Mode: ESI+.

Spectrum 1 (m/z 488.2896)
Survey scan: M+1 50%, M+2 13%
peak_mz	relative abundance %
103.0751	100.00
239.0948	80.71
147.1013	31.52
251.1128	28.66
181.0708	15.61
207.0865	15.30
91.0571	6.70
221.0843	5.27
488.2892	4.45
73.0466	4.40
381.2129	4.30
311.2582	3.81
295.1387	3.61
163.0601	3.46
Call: Low-mass fragments fit 147.1013 C7H15O3+, 103.0751 C5H11O2+. RT 2.6 min. Collision energy 35.

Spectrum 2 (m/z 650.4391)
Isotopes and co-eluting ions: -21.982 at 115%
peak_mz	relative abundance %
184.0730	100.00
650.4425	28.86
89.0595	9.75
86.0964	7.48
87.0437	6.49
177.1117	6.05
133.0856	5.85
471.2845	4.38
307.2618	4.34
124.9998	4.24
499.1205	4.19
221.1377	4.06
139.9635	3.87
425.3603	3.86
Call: Best ion formula, uncertain: C33H65NO9P+. Class: Glycerophospholipids. RT 2.6 min. Collision energy 35.
Peak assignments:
  650.4425 = precursor
  307.2618 = C20H35O2+
  184.0730 = C5H15NO4P+
  124.9998 = C2H6O4P+
  87.0437 = C4H7O2+
  86.0964 = C5H12N+

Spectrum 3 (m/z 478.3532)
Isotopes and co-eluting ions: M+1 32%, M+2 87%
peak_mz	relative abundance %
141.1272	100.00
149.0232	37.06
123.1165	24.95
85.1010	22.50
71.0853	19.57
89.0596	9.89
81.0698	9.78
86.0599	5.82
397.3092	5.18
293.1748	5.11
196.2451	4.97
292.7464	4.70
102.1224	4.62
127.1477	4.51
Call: Best ion formula, uncertain: C28H48NO5+. This scan alone may not settle the call. RT 2.6 min. Collision energy 35.
Peak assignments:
  397.3092 = C27H41O2+ loss of CH7NO3
  293.1748 = C17H25O4+
  149.0232 = C8H5O3+
  141.1272 = C9H17O+
  127.1477 = C9H19+
  123.1165 = C9H15+
  85.1010 = C6H13+
  81.0698 = C6H9+
  71.0853 = C5H11+

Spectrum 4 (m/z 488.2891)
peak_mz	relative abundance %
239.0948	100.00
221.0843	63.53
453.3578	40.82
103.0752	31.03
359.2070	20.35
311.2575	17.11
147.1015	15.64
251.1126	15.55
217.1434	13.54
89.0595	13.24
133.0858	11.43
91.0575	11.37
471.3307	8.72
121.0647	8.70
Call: Low-mass fragments fit 147.1015 C7H15O3+, 121.0647 C8H9O+, 103.0752 C5H11O2+, 89.0595 C4H9O2+. RT 2.7 min. Collision energy 35.

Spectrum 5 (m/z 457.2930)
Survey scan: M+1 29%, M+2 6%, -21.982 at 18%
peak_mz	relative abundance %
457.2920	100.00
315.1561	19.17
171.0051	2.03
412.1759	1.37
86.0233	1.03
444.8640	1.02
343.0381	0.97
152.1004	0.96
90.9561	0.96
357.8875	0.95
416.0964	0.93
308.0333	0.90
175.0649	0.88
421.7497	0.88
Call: Likely formula C26H42O5 ([M+Na]+, ion C26H42NaO5+). This scan alone may not settle the call. RT 2.7 min. Collision energy 35.
Peak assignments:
  457.2920 = precursor
  315.1561 = C17H24NaO4+
Structure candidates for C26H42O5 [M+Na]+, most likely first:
  CCCCCCCCCOC(=O)c1ccccc1C(=O)OCC(CCCC)CCOC: 9%
  CCCCCCCCCOC(=O)c1ccccc1C(=O)OCCCCCCCCCO (in silico): 6%
  something else: 85%

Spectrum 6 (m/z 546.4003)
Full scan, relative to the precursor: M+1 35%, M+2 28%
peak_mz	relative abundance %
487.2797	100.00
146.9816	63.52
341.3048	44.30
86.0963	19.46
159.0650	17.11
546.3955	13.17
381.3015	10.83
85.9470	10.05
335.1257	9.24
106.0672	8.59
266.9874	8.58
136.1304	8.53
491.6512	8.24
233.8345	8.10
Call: Best ion formula, uncertain: C29H56NO8+. This scan alone may not settle the call. RT 2.7 min. Collision energy 35.

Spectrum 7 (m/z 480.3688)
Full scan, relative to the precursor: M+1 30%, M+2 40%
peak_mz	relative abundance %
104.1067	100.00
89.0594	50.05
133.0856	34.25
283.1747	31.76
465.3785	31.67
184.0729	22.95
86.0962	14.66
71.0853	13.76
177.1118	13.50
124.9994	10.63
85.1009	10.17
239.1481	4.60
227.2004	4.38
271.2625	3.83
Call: Best ion formula, uncertain: C28H50NO5+. This scan alone may not settle the call. RT 2.7 min. Collision energy 35.
Peak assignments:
  227.2004 = C14H27O2+
  184.0729 = C9H12O4+•
  85.1009 = C6H13+
  71.0853 = C5H11+

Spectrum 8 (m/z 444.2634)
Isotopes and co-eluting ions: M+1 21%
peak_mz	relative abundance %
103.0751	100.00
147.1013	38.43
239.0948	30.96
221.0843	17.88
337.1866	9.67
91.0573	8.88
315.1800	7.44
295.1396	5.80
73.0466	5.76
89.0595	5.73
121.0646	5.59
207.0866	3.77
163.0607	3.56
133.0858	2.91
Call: Low-mass fragments fit 147.1013 C7H15O3+, 121.0646 C8H9O+, 103.0751 C5H11O2+, 89.0595 C4H9O2+. RT 2.7 min. Collision energy 35.

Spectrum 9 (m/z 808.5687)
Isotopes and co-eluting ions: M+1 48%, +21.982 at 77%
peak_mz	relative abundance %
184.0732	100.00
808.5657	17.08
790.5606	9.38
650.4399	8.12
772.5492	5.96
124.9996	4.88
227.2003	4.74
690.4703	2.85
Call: Likely formula C42H82NO11P ([M+H]+, ion C42H83NO11P+). Class: Glycerophospholipids. RT 2.6 min. Collision energy 35.
Peak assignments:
  808.5657 = precursor
  790.5606 = C42H81NO10P+ loss of H2O
  772.5492 = C42H79NO9P+ loss of 2 H2O
  650.4399 = C33H65NO9P+
  227.2003 = C14H27O2+
  184.0732 = C5H15NO4P+
  124.9996 = C2H6O4P+
Structure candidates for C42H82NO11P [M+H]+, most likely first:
  CCCCCCCCCCCCCCCC(=O)OCC(COP(=O)([O-])OCC[N+](C)(C)C)OC(=O)CCCCCCCC1OOC(CCCCCCCC)O1: 44%
  something else: 56%

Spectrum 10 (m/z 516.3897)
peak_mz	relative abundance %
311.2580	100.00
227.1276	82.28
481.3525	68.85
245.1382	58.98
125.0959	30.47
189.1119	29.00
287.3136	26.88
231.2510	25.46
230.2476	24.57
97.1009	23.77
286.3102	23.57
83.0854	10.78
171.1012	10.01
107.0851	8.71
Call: Best ion formula, uncertain: C28H54NO7+. Class: Glycerolipids. RT 2.7 min. Collision energy 35.
Peak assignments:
  481.3525 = C28H49O6+ loss of H2O + NH3
  311.2580 = C19H35O3+
  286.3102 = C18H40NO+
  245.1382 = C12H21O5+
  230.2476 = C14H32NO+
  227.1276 = C12H19O4+
  189.1119 = C9H17O4+
  171.1012 = C9H15O3+
  125.0959 = C8H13O+
  107.0851 = C8H11+
  97.1009 = C7H13+
  83.0854 = C6H11+

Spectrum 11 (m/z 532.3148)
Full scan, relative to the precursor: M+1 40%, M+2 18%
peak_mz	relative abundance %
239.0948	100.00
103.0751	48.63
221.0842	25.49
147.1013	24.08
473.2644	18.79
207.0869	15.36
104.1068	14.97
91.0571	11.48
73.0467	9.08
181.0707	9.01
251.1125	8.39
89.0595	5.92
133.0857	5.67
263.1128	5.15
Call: Low-mass fragments fit 147.1013 C7H15O3+, 104.1068 C5H14NO+, 103.0751 C5H11O2+, 89.0595 C4H9O2+. RT 2.6 min. Collision energy 35.

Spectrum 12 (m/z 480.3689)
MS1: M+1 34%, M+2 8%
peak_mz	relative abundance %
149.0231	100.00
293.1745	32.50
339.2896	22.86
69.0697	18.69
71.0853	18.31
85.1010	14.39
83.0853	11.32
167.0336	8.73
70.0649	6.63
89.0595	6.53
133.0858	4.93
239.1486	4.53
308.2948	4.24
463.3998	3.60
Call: Best ion formula, uncertain: C28H50NO5+. This scan alone may not settle the call. RT 2.8 min. Collision energy 35.
Peak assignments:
  339.2896 = C21H39O3+
  308.2948 = C20H38NO+
  293.1745 = C17H25O4+
  167.0336 = C8H7O4+
  149.0231 = C8H5O3+
  85.1010 = C6H13+
  83.0853 = C6H11+
  71.0853 = C5H11+
  69.0697 = C5H9+

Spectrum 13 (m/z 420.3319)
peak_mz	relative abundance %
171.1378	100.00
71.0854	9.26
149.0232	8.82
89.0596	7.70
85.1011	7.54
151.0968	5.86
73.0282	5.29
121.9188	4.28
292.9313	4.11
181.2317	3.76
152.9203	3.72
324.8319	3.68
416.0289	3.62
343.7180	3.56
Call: [M+NH4]+ of C22H42O6; best candidate, uncertain: Triethylene glycol bis(2-ethylhexanoate), CCCCC(CC)C(=O)OCCOCCOCCOC(=O)C(CC)CCCC. RT 2.7 min. Collision energy 35.
Peak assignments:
  171.1378 = C10H19O2+
  151.0968 = C6H15O4+
  85.1011 = C6H13+
  73.0282 = C3H5O2+
  71.0854 = C5H11+
Structure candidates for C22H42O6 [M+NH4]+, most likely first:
  Triethylene glycol bis(2-ethylhexanoate), CCCCC(CC)C(=O)OCCOCCOCCOC(=O)C(CC)CCCC: 57%
  something else: 43%

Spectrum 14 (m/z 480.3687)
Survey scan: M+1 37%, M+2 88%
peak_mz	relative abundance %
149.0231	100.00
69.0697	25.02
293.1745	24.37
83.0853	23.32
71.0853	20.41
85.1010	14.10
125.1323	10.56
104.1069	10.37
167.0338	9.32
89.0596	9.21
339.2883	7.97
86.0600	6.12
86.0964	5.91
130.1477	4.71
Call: Low-mass fragments fit 125.1323 C9H17+, 104.1069 C5H14NO+, 89.0596 C4H9O2+, 86.0964 C5H12N+, 86.0600 C4H8NO+, 85.1010 C6H13+, 83.0853 C6H11+, 71.0853 C5H11+, 69.0697 C5H9+. RT 2.7 min. Collision energy 35.

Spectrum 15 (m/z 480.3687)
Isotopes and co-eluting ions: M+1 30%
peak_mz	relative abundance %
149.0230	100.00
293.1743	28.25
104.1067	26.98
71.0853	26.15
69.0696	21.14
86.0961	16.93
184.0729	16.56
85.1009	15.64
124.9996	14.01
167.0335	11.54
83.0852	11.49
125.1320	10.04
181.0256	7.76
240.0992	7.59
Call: Best ion formula, uncertain: C28H50NO5+. This scan alone may not settle the call. RT 2.6 min. Collision energy 35.
Peak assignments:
  293.1743 = C17H25O4+
  184.0729 = C9H12O4+•
  167.0335 = C8H7O4+
  149.0230 = C8H5O3+
  125.1320 = C9H17+
  104.1067 = C5H14NO+
  86.0961 = C5H12N+
  85.1009 = C6H13+
  83.0852 = C6H11+
  71.0853 = C5H11+
  69.0696 = C5H9+

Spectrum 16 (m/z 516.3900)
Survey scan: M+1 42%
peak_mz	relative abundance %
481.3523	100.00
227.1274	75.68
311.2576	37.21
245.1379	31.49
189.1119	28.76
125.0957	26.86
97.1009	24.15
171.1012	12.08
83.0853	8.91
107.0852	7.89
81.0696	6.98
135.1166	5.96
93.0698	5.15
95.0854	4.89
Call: Best ion formula, uncertain: C28H54NO7+. RT 2.8 min. Collision energy 35.
Peak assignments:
  481.3523 = C28H49O6+ loss of H2O + NH3
  311.2576 = C19H35O3+
  245.1379 = C12H21O5+
  227.1274 = C12H19O4+
  189.1119 = C9H17O4+
  171.1012 = C9H15O3+
  135.1166 = C10H15+
  125.0957 = C8H13O+
  107.0852 = C8H11+
  97.1009 = C7H13+
  95.0854 = C7H11+
  93.0698 = C7H9+
  83.0853 = C6H11+
  81.0696 = C6H9+

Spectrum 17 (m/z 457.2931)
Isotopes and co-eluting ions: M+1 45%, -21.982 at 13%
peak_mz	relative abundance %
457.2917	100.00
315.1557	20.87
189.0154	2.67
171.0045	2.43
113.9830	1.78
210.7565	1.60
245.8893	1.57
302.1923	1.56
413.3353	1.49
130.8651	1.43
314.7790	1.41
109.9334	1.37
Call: Likely formula C26H42O5 ([M+Na]+, ion C26H42NaO5+). This scan alone may not settle the call. RT 2.7 min. Collision energy 35.
Peak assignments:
  457.2917 = precursor
  315.1557 = C17H24NaO4+
  189.0154 = C8H6NaO4+

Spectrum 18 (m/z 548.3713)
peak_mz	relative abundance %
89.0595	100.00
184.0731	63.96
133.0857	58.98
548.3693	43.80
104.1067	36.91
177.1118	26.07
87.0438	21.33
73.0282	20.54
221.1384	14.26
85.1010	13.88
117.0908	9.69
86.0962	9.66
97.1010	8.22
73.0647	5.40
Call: Low-mass fragments fit 117.0908 C6H13O2+, 104.1067 C5H14NO+, 97.1010 C7H13+, 89.0595 C4H9O2+, 87.0438 C4H7O2+, 86.0962 C5H12N+, 85.1010 C6H13+, 73.0647 C4H9O+, 73.0282 C3H5O2+. Commonly read as 104.1067 (choline), 89.0595 (polyethylene glycol unit), though other structures fit. The spectrum may be mixed. RT 2.6 min. Collision energy 35.

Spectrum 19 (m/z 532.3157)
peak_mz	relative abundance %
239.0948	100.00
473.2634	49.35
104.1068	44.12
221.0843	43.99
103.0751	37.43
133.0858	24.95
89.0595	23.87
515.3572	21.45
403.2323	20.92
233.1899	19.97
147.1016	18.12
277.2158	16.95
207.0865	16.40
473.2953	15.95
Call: Low-mass fragments fit 147.1016 C7H15O3+, 104.1068 C5H14NO+, 103.0751 C5H11O2+, 89.0595 C4H9O2+. Commonly read as 104.1068 (choline), 89.0595 (polyethylene glycol unit), though other structures fit. RT 2.6 min. Collision energy 35.

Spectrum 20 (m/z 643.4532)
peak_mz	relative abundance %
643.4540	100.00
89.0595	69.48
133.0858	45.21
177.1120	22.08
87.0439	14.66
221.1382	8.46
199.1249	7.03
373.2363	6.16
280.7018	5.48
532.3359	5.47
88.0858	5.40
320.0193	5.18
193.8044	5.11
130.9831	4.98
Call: Low-mass fragments fit 89.0595 C4H9O2+, 87.0439 C4H7O2+. Commonly read as 89.0595 (polyethylene glycol unit), though other structures fit. The spectrum may be mixed. RT 2.7 min. Collision energy 35.

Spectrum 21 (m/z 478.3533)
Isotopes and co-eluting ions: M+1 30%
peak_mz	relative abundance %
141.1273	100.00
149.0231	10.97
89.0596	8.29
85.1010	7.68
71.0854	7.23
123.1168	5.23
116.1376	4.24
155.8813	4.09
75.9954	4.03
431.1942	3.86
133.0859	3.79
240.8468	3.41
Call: Best ion formula, uncertain: C28H48NO5+. RT 2.8 min. Collision energy 35.
Peak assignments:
  149.0231 = C8H5O3+
  141.1273 = C9H17O+
  123.1168 = C9H15+
  85.1010 = C6H13+
  71.0854 = C5H11+

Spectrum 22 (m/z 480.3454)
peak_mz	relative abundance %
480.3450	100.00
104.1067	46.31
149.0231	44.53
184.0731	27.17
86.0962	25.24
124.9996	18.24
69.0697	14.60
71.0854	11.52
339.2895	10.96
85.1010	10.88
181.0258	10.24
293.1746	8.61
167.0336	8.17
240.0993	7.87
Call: Composition C24H51NO6P+; not identified further. Class: Glycerophospholipids. The spectrum may be mixed. RT 2.6 min. Collision energy 35.
Peak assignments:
  480.3450 = precursor
  339.2895 = C21H39O3+
  240.0993 = C8H19NO5P+
  184.0731 = C5H15NO4P+
  181.0258 = C5H10O5P+
  149.0231 = C8H5O3+
  124.9996 = C2H6O4P+
  104.1067 = C5H14NO+
  86.0962 = C5H12N+
  85.1010 = C6H13+
  71.0854 = C5H11+
  69.0697 = C5H9+

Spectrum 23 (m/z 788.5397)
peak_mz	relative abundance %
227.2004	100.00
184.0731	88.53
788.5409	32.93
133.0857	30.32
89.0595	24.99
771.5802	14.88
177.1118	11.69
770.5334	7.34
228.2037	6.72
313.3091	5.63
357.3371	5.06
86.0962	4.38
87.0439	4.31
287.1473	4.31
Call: Low-mass fragments fit 89.0595 C4H9O2+. Commonly read as 89.0595 (polyethylene glycol unit), though other structures fit. The spectrum may be mixed. RT 2.7 min. Collision energy 35.

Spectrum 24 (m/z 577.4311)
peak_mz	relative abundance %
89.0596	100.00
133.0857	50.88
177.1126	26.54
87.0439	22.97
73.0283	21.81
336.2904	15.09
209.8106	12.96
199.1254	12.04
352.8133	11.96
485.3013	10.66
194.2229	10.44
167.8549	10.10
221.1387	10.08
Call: Low-mass fragments fit 89.0596 C4H9O2+, 87.0439 C4H7O2+, 73.0283 C3H5O2+. Commonly read as 89.0596 (polyethylene glycol unit), though other structures fit. RT 2.7 min. Collision energy 35.

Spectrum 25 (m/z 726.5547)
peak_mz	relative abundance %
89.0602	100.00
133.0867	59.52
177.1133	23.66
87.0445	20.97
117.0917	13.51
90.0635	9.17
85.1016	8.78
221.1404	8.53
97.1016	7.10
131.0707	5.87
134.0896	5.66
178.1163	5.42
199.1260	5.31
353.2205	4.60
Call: Low-mass fragments fit 97.1016 C7H13+, 89.0602 C4H9O2+, 87.0445 C4H7O2+, 85.1016 C6H13+. Commonly read as 89.0602 (polyethylene glycol unit), though other structures fit. RT 2.7 min. Collision energy 35.

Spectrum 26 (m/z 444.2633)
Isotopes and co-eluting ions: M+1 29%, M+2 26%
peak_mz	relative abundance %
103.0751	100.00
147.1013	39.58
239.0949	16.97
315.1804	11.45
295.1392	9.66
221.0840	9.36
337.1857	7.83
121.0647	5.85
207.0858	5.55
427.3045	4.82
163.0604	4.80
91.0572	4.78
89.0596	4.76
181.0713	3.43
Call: Low-mass fragments fit 147.1013 C7H15O3+, 121.0647 C8H9O+, 103.0751 C5H11O2+. RT 2.6 min. Collision energy 35.

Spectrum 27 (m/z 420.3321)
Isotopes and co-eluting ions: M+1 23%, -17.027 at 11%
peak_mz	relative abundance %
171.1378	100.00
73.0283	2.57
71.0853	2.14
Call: [M+NH4]+ of C22H42O6; best candidate, uncertain: Triethylene glycol bis(2-ethylhexanoate), CCCCC(CC)C(=O)OCCOCCOCCOC(=O)C(CC)CCCC. RT 2.6 min. Collision energy 35.
Peak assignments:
  171.1378 = C10H19O2+
Structure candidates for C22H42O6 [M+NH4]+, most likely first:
  Triethylene glycol bis(2-ethylhexanoate), CCCCC(CC)C(=O)OCCOCCOCCOC(=O)C(CC)CCCC: 60%
  something else: 40%

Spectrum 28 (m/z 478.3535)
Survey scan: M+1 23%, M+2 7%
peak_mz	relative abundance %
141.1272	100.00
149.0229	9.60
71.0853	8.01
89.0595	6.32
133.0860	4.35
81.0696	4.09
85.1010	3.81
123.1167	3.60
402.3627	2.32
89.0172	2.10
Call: Best ion formula, uncertain: C28H48NO5+. This scan alone may not settle the call. RT 2.7 min. Collision energy 35.
Peak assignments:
  149.0229 = C8H5O3+
  141.1272 = C9H17O+
  81.0696 = C6H9+
  71.0853 = C5H11+

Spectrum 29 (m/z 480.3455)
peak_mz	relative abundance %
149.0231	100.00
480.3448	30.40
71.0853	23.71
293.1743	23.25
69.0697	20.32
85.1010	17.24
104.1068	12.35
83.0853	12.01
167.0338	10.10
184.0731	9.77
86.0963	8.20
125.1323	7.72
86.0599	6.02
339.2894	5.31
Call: Low-mass fragments fit 125.1323 C9H17+, 104.1068 C5H14NO+, 86.0963 C5H12N+, 86.0599 C4H8NO+, 85.1010 C6H13+, 83.0853 C6H11+, 71.0853 C5H11+, 69.0697 C5H9+. The spectrum may be mixed. RT 2.6 min. Collision energy 35.

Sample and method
Sample origin: Homo sapiens
Mass spectrometer: Obitrap ID-X Tribrid
Method: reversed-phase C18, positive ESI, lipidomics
Decomposition stage: Fresh
Time: 2-10 days (fresh, pre-placement)
Material: tibial bone
Clinical group: deceased body donor
Title: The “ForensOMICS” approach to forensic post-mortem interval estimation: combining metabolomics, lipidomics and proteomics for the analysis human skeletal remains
